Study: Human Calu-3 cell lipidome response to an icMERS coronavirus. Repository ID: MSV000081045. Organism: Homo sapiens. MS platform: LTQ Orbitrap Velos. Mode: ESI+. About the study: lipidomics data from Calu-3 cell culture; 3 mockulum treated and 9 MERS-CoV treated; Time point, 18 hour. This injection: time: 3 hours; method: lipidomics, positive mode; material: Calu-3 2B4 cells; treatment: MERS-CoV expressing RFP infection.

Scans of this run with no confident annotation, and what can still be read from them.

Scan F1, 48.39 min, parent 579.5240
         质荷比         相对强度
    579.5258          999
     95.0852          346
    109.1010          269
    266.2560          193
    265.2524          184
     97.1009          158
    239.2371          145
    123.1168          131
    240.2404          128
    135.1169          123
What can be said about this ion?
Low-mass fragments fit 135.1169 C10H15+, 123.1168 C9H15+, 109.1010 C8H13+, 97.1009 C7H13+, 95.0852 C7H11+. Formula: undetermined. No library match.

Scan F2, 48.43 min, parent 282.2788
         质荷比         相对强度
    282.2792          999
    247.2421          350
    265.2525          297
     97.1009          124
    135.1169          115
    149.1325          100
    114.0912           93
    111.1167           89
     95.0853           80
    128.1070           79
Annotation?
Tentatively the lipid FA 18:1 amide (C18H35NO, [M+H]+).
Assigned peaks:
  282.2792: C18H36NO+ precursor
  265.2525: C18H33O+
  247.2421: C18H31+
  149.1325: C11H17+
  135.1169: C10H15+
  128.1070: C7H14NO+
  114.0912: C6H12NO+
  111.1167: C8H15+
  97.1009: C7H13+
  95.0853: C7H11+

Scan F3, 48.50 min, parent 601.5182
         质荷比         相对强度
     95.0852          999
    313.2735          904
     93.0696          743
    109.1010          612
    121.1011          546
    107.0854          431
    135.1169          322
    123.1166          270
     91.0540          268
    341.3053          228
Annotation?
Tentative composition C39H69O4+.
Assigned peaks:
  341.3053: C21H41O3+
  313.2735: C19H37O3+
  135.1169: C10H15+
  123.1166: C9H15+
  121.1011: C9H13+
  109.1010: C8H13+
  107.0854: C8H11+
  95.0852: C7H11+
  93.0696: C7H9+
  91.0540: C7H7+

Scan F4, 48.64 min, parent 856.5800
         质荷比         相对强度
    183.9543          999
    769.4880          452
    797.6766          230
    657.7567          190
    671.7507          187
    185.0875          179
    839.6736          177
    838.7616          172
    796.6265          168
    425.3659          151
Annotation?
Tentative composition C43H85NO13P+. What was isolated is the M+2 isotope of that ion.

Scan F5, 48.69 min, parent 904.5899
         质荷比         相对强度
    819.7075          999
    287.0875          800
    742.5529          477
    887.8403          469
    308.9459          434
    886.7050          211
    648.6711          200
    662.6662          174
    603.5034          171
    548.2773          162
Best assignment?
Tentative composition C47H87NO13P+.

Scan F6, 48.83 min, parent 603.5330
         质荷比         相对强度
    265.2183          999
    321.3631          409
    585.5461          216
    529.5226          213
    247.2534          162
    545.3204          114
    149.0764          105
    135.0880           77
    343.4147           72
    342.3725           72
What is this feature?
Composition C39H71O4+; not identified further. This scan alone may not settle the call.

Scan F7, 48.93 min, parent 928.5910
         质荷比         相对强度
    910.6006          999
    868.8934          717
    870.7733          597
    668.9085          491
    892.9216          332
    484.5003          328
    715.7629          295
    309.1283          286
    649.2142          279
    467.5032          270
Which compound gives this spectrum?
Tentative composition C49H87NO13P+. This scan alone may not settle the call. Some main peaks are unassigned, so the spectrum may be mixed.

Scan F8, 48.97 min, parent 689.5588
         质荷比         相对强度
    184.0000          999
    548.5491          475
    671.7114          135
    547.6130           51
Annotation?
Likely the lipid PE-Cer 36:1;O2 (C38H77N2O6P, [M+H]+).
Assigned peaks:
  184.0000: C3H7NO6P+

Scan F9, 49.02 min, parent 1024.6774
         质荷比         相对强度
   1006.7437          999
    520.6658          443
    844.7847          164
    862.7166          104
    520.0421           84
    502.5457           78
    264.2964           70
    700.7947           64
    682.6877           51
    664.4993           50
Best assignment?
Tentative composition C52H98NO18+. This scan alone may not settle the call. Some main peaks are unassigned, so the spectrum may be mixed.

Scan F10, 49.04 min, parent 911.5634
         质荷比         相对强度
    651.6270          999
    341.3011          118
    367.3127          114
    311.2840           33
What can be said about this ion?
Tentative composition C49H84O13P+. Some main peaks are unassigned, so the spectrum may be mixed.

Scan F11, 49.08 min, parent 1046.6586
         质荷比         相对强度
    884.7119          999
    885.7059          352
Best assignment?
Tentative composition C52H97NNaO18+. Another ion of the same compound would help confirm this.

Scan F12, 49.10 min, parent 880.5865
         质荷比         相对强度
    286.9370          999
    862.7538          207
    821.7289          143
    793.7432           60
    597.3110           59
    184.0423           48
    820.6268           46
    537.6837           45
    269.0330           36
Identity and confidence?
Tentative composition C45H87NO13P+. Another ion of the same compound would help confirm this. Some main peaks are unassigned, so the spectrum may be mixed.

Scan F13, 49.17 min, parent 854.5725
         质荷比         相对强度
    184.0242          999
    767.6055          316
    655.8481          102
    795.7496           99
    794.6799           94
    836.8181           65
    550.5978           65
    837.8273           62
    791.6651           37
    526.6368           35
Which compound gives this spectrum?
Tentative composition C43H85NO13P+. Another ion of the same compound would help confirm this.
Assigned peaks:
  184.0242: C7H6NO5+

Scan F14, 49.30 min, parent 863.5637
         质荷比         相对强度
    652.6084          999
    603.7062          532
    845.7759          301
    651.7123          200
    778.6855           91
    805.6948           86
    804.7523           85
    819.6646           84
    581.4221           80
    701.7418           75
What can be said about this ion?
Tentative composition C45H84O13P+. This scan alone may not settle the call. Some main peaks are unassigned, so the spectrum may be mixed.

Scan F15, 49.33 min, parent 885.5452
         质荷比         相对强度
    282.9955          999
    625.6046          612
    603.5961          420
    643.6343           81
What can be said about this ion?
Tentative composition C45H83NaO13P+. This scan alone may not settle the call.
